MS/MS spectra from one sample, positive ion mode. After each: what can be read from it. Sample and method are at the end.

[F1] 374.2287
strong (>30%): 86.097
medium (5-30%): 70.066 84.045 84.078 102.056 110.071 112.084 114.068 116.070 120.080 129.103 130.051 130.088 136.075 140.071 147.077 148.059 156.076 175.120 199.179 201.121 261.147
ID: [M+H]+ of C17H31N3O6; a weak lead is Leu-Ile-Glu, CCC(C)C(NC(=O)C(N)CC(C)C)C(=O)NC(CCC(=O)O)C(=O)O or something close to it. It comes off at 3.3 min.

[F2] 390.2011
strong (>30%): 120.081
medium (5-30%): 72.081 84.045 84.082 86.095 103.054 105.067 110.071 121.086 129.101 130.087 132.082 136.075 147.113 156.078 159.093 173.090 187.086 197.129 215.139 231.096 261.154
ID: By mass alone: 147.113 C6H15N2O2+, 120.081 C8H10N+, 110.071 C5H8N3+, 103.054 C8H7+, 84.045 C4H6NO+. Formula: undetermined. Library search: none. It comes off at 3.3 min.

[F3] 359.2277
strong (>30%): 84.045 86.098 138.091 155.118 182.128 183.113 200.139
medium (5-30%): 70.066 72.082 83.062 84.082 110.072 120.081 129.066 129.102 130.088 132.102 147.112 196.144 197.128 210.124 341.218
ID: Precursor loses H2O to 341.218. [M+H]+ of C16H30N4O5; a weak lead is Gln-Val-Leu, CC(C)CC(NC(=O)C(NC(=O)C(N)CCC(N)=O)C(C)C)C(=O)O or something close to it. It comes off at 3.4 min.
Structure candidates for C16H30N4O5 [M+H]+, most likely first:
Gln-Val-Leu, CC(C)CC(NC(=O)C(NC(=O)C(N)CCC(N)=O)C(C)C)C(=O)O: 0.37
Gln-Val-Ile, CCC(C)C(NC(=O)C(NC(=O)C(N)CCC(N)=O)C(C)C)C(=O)O: 0.11
something else: 0.52

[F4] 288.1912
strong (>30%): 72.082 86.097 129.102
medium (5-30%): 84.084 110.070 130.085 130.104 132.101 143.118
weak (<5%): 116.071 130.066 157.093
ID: Likely formula C13H25N3O4 ([M+H]+, ion C13H26N3O4+). This scan alone may not settle the call. It comes off at 3.5 min.
Structure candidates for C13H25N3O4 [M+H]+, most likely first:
Gly-Val-Ile, CCC(C)C(NC(=O)C(NC(=O)CN)C(C)C)C(=O)O: 0.08
Gly-Val-Leu, CC(C)CC(NC(=O)C(NC(=O)CN)C(C)C)C(=O)O: 0.05
something else: 0.87

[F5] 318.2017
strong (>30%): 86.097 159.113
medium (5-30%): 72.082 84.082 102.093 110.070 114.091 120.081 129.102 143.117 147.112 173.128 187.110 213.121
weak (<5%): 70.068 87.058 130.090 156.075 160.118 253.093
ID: By mass alone: 173.128 C8H17N2O2+, 159.113 C7H15N2O2+, 129.102 C6H13N2O+, 120.081 C8H10N+, 114.091 C6H12NO+. Formula: undetermined. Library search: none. It comes off at 3.5 min.

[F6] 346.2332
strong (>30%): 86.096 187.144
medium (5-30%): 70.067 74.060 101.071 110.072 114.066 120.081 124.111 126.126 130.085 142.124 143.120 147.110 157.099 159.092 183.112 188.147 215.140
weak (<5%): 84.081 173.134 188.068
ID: [M+H]+ of C16H31N3O5; a weak lead is Thr-Leu-Ile, CCC(C)C(NC(=O)C(CC(C)C)NC(=O)C(N)C(C)O)C(=O)O or something close to it. Class: Polypeptides. It comes off at 3.7 min.
Structure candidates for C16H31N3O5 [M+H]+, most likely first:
Thr-Ile-Leu, CCC(C)C(NC(=O)C(N)C(C)O)C(=O)NC(CC(C)C)C(=O)O: 0.10
Thr-Ile-Ile, CCC(C)C(NC(=O)C(NC(=O)C(N)C(C)O)C(C)CC)C(=O)O: 0.08
Thr-Leu-Ile, CCC(C)C(NC(=O)C(CC(C)C)NC(=O)C(N)C(C)O)C(=O)O: 0.05
Thr-Leu-Leu, CC(C)CC(NC(=O)C(CC(C)C)NC(=O)C(N)C(C)O)C(=O)O: 0.04
something else: 0.73

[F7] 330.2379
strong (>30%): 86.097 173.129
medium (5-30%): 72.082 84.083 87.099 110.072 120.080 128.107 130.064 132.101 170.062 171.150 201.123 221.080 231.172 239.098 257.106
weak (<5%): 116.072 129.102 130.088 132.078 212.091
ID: Likely formula C16H31N3O4 ([M+H]+, ion C16H32N3O4+). This scan alone may not settle the call. It comes off at 3.7 min.
Structure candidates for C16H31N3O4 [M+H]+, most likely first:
Val-Val-Ile, CCC(C)C(NC(=O)C(NC(=O)C(N)C(C)C)C(C)C)C(=O)O: 0.21
Val-Val-Leu, CC(C)CC(NC(=O)C(NC(=O)C(N)C(C)C)C(C)C)C(=O)O: 0.07
something else: 0.72

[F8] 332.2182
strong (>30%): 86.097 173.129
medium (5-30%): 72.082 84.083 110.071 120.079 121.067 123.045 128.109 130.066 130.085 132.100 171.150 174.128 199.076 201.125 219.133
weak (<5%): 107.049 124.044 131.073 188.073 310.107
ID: [M+H]+ of C15H29N3O5; a weak lead is Ser-Ile-Leu, CCC(C)C(NC(=O)C(N)CO)C(=O)NC(CC(C)C)C(=O)O or something close to it. It comes off at 3.8 min.
Structure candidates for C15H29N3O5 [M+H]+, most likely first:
Ser-Ile-Ile, CCC(C)C(NC(=O)C(NC(=O)C(N)CO)C(C)CC)C(=O)O: 0.16
Ser-Ile-Leu, CCC(C)C(NC(=O)C(N)CO)C(=O)NC(CC(C)C)C(=O)O: 0.10
Ser-Leu-Leu, CC(C)CC(NC(=O)C(CC(C)C)NC(=O)C(N)CO)C(=O)O: 0.04
Ser-Leu-Ile, CCC(C)C(NC(=O)C(CC(C)C)NC(=O)C(N)CO)C(=O)O: 0.04
something else: 0.66

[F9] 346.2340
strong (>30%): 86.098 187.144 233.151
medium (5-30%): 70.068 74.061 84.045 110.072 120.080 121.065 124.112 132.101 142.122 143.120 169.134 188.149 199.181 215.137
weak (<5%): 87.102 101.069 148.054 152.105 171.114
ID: [M+H]+ of C16H31N3O5; a weak lead is Thr-Leu-Ile, CCC(C)C(NC(=O)C(CC(C)C)NC(=O)C(N)C(C)O)C(=O)O or something close to it. It comes off at 3.8 min.

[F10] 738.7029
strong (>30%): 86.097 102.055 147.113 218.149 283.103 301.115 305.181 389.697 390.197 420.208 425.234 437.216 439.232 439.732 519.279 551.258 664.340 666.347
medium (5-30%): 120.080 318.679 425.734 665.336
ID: By mass alone: 147.113 C6H15N2O2+, 102.055 C4H8NO2+. Formula: undetermined. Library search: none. It comes off at 4.0 min.

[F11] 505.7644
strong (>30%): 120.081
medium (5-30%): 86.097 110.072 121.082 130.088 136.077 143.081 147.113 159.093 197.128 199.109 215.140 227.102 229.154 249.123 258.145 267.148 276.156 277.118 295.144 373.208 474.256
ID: By mass alone: 147.113 C6H15N2O2+, 143.081 C6H11N2O2+, 120.081 C8H10N+, 110.072 C5H8N3+, 86.097 C5H12N+. Formula: undetermined. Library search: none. It comes off at 4.0 min.

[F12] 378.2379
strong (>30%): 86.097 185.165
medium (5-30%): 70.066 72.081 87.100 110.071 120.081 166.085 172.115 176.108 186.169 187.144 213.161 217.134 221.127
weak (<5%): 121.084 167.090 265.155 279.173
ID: [M+H]+ of C20H31N3O4; a weak lead is Val-Ile-Phe, CCC(C)C(NC(=O)C(N)C(C)C)C(=O)NC(Cc1ccccc1)C(=O)O or something close to it. It comes off at 4.0 min.
Structure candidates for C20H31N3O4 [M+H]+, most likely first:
Val-Leu-Phe, CC(C)CC(NC(=O)C(N)C(C)C)C(=O)NC(Cc1ccccc1)C(=O)O: 0.19
Val-Ile-Phe, CCC(C)C(NC(=O)C(N)C(C)C)C(=O)NC(Cc1ccccc1)C(=O)O: 0.08
something else: 0.73

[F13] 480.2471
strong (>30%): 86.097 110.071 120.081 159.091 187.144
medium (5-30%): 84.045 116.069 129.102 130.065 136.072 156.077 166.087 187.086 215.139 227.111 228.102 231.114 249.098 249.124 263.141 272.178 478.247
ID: By mass alone: 120.081 C8H10N+, 110.071 C5H8N3+. Formula: undetermined. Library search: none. It comes off at 4.1 min.

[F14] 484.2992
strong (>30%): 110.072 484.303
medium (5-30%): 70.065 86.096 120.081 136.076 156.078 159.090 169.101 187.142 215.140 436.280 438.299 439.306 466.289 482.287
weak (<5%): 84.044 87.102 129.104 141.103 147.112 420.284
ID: Precursor loses H2O to 466.289, CH2O2 + H2O to 420.284. By mass alone: 136.076 C8H10NO+, 120.081 C8H10N+, 110.072 C5H8N3+, 84.044 C4H6NO+, 70.065 C4H8N+. Formula: undetermined. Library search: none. It comes off at 4.3 min.

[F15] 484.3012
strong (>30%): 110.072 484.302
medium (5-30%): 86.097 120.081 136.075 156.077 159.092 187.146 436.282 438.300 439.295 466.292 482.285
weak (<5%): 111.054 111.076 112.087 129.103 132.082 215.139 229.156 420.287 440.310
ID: Precursor loses H2O to 466.292. By mass alone: 156.077 C6H10N3O2+, 120.081 C8H10N+, 112.087 C5H10N3+, 86.097 C5H12N+. Formula: undetermined. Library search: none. It comes off at 4.3 min.

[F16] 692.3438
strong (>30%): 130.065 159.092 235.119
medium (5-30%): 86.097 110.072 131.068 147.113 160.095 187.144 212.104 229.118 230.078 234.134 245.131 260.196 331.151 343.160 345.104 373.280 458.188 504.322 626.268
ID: By mass alone: 159.092 C10H11N2+, 147.113 C6H15N2O2+, 130.065 C9H8N+, 110.072 C5H8N3+. Formula: undetermined. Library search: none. It comes off at 4.4 min.

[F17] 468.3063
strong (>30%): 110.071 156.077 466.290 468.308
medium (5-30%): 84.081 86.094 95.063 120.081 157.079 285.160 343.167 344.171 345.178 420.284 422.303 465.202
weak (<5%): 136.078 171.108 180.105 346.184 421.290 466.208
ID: Likely formula C24H41N3O6 ([M+H]+, ion C24H42N3O6+). This scan alone may not settle the call. It comes off at 4.5 min.
Structure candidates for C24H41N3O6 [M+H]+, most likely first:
CCCCCCCCC1OOC(CCCCCCCC(=O)NC(Cc2cnc[nH]2)C(=O)O)O1 (in silico): 0.13
something else: 0.87

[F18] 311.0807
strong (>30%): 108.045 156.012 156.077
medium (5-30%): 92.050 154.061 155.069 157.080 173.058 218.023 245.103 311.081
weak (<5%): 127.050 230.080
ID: Likely Sulfadimethoxine, COc1cc(NS(=O)(=O)c2ccc(N)cc2)nc(OC)n1 (C12H14N4O4S, [M+H]+). Class: Benzene and substituted derivatives. It comes off at 4.5 min.
Structure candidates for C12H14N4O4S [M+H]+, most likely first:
Sulfadimethoxine, COc1cc(NS(=O)(=O)c2ccc(N)cc2)nc(OC)n1: 0.79
sulphamoprine, COc1cc(OC)nc(NS(=O)(=O)c2ccc(N)cc2)n1: 0.09
Sulfadoxine, COc1ncnc(NS(=O)(=O)c2ccc(N)cc2)c1OC: 0.05
something else: 0.07

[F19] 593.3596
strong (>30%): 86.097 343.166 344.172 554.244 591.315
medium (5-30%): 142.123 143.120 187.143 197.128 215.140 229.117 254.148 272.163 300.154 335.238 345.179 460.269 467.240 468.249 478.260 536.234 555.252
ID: By mass alone: 142.123 C8H16NO+, 86.097 C5H12N+. Formula: undetermined. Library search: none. It comes off at 4.6 min.

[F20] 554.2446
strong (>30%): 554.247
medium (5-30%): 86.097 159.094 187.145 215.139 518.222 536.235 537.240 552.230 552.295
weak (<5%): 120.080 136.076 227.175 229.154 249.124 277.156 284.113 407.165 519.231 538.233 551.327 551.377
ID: Precursor loses H2O to 536.235. By mass alone: 136.076 C8H10NO+. Formula: undetermined. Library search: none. It comes off at 4.6 min.

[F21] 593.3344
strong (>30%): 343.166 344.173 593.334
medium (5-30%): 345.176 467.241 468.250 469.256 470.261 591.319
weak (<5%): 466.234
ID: Likely formula C33H44N4O6 ([M+H]+, ion C33H45N4O6+). It comes off at 4.6 min.
Structure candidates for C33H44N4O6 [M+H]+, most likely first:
CCC1=C(C)C(=O)NC1CC1=NC(=Cc2[nH]c(CC3NC(=O)C(CC)C3C)c(C)c2CCC(=O)O)C(CCC(=O)O)=C1C (in silico): 0.12
CCC=C(C)C(Cc1[nH]c(C=C2N=C(CC3NC(=O)C(C)=C3CC)C(C)=C2CCC(=O)O)c(CCC(=O)O)c1C)NC=O: 0.04
something else: 0.84

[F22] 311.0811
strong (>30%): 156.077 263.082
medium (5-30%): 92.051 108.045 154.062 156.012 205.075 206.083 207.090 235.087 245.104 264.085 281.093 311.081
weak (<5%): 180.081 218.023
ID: Composition C12H15N4O4S+; not identified further. It comes off at 4.7 min.

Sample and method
Species: Mus musculus
MS platform: maXis
Preparation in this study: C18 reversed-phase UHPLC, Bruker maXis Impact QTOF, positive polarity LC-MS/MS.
Method: C18 reversed-phase UHPLC, positive mode, maXis Impact
Data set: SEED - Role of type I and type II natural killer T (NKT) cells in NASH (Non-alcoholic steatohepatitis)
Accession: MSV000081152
